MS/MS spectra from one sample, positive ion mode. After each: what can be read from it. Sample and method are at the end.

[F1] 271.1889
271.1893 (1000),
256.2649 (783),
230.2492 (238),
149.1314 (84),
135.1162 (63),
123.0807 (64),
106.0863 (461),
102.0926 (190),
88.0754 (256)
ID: Fragments with one fitting formula: 123.0807 C8H11O+, 106.0863 C4H12NO2+. Retention time: 334 s.

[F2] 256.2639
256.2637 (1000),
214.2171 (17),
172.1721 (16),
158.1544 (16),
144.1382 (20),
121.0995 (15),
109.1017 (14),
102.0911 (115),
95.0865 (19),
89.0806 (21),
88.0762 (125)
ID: [M+H]+ of C16H33NO; probably Palmitamide, CCCCCCCCCCCCCCCC(N)=O or a near isomer. Class: Fatty Acyls. (p = 0.72). Retention time: 507 s.
Assigned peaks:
88.0762: C4H10NO+
95.0865: C7H11+
102.0911: C5H12NO+
109.1017: C8H13+
144.1382: C8H18NO+
158.1544: C9H20NO+ (C7H14 lost)
214.2171: C13H28NO+ (C3H6 lost)
256.2637: C16H34NO+ (precursor)
Ranked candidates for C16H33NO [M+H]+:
Palmitamide, CCCCCCCCCCCCCCCC(N)=O, p=72%
none of these, p=28%

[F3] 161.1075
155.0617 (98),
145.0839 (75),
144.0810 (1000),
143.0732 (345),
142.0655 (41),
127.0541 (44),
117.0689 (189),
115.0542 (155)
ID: Likely Tryptamine, NCCc1c[nH]c2ccccc12 (C10H12N2, [M+H]+). Class: Indoles and derivatives. (p = 0.83). Retention time: 135 s.
Assigned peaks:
115.0542: C9H7+ (CH6N2 lost)
143.0732: C10H9N+•
144.0810: C10H10N+ (NH3 lost)
Ranked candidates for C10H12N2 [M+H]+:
Tryptamine, NCCc1c[nH]c2ccccc12, p=83%
none of these, p=17%

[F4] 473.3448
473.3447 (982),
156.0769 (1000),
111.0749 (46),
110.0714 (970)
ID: Fragments with one fitting formula: 156.0769 C6H10N3O2+, 110.0714 C5H8N3+. Often a marker: 110.0714 (histidine immonium); isomers are possible. Ranked ion formulas (unconfirmed): C22H45N6O5+ (score 0.15, explains 78%). Retention time: 469 s.

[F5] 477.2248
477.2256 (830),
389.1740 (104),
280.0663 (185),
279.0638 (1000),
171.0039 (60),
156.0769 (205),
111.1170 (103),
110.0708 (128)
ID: Fragments with one fitting formula: 156.0769 C6H10N3O2+, 111.1170 C8H15+, 110.0708 C5H8N3+. Retention time: 509 s.

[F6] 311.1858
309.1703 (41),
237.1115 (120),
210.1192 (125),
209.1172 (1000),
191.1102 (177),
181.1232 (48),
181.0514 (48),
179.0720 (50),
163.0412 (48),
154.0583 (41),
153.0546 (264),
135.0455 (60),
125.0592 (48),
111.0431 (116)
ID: Ion formula probably C17H27O5+. The call may need more than this one scan. (p = 0.66). Retention time: 363 s.
Assigned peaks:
125.0592: C7H9O2+
153.0546: C8H9O3+
181.1232: C11H17O2+
209.1172: C12H17O3+
237.1115: C13H17O4+ (C4H10O lost)

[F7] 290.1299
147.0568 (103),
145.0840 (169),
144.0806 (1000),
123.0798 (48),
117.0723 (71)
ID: Fragments with one fitting formula: 144.0806 C10H10N+. Ranked ion formulas (unconfirmed): C17H21ClNO+ (score 0.15, explains 60%). Retention time: 333 s.

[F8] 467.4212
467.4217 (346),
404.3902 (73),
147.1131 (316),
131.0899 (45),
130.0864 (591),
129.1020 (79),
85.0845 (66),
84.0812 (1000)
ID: Likely formula C28H54N2O3 ([M+H]+, ion C28H55N2O3+). Class: Carboxylic acids and derivatives. (p = 1.00). Retention time: 484 s.
Assigned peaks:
84.0812: C5H10N+
129.1020: C6H13N2O+
130.0864: C6H12NO2+
147.1131: C6H15N2O2+
404.3902: C27H50NO+ (CH5NO2 lost)
467.4217: C28H55N2O3+ (precursor)

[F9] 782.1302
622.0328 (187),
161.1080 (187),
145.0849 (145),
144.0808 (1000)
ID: Fragments with one fitting formula: 161.1080 C10H13N2+, 144.0808 C10H10N+. Retention time: 136 s.

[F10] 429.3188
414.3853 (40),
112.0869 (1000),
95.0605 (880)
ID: Fragments with one fitting formula: 112.0869 C5H10N3+, 95.0605 C5H7N2+. Ranked ion formulas (unconfirmed): C20H41N6O4+ (score 0.18, explains 81%). Retention time: 469 s.

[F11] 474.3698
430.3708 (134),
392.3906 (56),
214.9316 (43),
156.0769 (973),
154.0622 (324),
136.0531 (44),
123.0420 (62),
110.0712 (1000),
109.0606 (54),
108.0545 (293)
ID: Likely formula C28H47N3O3 ([M+H]+, ion C28H48N3O3+). Class: Carboxylic acids and derivatives. (p = 0.80). Retention time: 490 s.
Assigned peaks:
110.0712: C5H8N3+
154.0622: C6H8N3O2+
156.0769: C6H10N3O2+

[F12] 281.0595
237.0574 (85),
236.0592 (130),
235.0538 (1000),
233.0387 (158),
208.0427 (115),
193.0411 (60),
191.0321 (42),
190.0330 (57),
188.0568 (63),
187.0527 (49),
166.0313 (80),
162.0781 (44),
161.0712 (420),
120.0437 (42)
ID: Likely formula C12H12N2O4S ([M+H]+, ion C12H13N2O4S+). (p = 0.82). Retention time: 86 s.
Assigned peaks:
120.0437: C7H6NO+
161.0712: C9H9N2O+
190.0330: C10H8NOS+ (C2H5NO3 lost)
208.0427: C10H10NO2S+ (C2H3NO2 lost)
233.0387: C11H9N2O2S+ (CH4O2 lost)
235.0538: C11H11N2O2S+ (CH2O2 lost)

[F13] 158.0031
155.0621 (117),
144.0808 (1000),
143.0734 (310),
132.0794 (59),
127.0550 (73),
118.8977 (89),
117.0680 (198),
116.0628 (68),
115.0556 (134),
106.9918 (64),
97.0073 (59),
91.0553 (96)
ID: Unassigned. Retention time: 134 s.

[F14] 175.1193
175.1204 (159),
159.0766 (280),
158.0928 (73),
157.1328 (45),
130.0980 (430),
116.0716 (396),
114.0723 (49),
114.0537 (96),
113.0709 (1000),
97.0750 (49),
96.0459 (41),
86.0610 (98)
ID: Likely Arginine, NC(N)=NCCCC(N)C(=O)O (C6H14N4O2, [M+H]+). Class: Carboxylic acids and derivatives. (p = 0.74). Retention time: 25 s.
Assigned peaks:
86.0610: C4H8NO+ (C2H7N3O lost)
113.0709: C5H9N2O+ (CH6N2O lost)
116.0716: C5H10NO2+ (CH5N3 lost)
130.0980: C5H12N3O+ (CH3NO lost)
158.0928: C6H12N3O2+ (NH3 lost)
175.1204: C6H15N4O2+ (precursor)
Ranked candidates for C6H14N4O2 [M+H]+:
Arginine, NC(N)=NCCCC(N)C(=O)O, p=74%
2-amino-5-(carbamoylamino)pentanamide, NC(=O)NCCCC(N)C(N)=O, p=5%
none of these, p=21%

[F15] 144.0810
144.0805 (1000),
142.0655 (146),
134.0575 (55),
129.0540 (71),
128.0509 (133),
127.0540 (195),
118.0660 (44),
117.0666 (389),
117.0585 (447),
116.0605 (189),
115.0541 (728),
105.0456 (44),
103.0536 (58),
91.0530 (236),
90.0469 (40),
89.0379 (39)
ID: The ion is C10H10N+. A better scan would help confirm this. Retention time: 137 s.

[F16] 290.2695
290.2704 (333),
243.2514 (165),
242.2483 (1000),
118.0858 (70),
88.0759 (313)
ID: Ion formula probably C16H36NO3+. (p = 0.50). Retention time: 339 s.
Assigned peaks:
88.0759: C4H10NO+
118.0858: C5H12NO2+
242.2483: C15H32NO+ (CH4O2 lost)
290.2704: C16H36NO3+ (precursor)
Ranked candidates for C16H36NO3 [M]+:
dodecyl-hydroxy-bis(2-hydroxyethyl)azanium, CCCCCCCCCCCC[N+](O)(CCO)CCO, p=43%
none of these, p=57%

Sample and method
Acquired on: maXis
Study design: Crude synthetic mixtures of N-acyl amides, made with fatty acids of different chain lengths and unsaturation, were analysed by LC-MS/MS. The spectra serve as reference standards for reverse metabolomics searches of public datasets. There is no biological comparison.
Material: synthetic N-acyl amide mixture from C22:1 fatty acid
Run type: standard
Method: LC-MS/MS positive mode, maXis Q-ToF
Title: Synthetic mixtures of acyl amides
Accession: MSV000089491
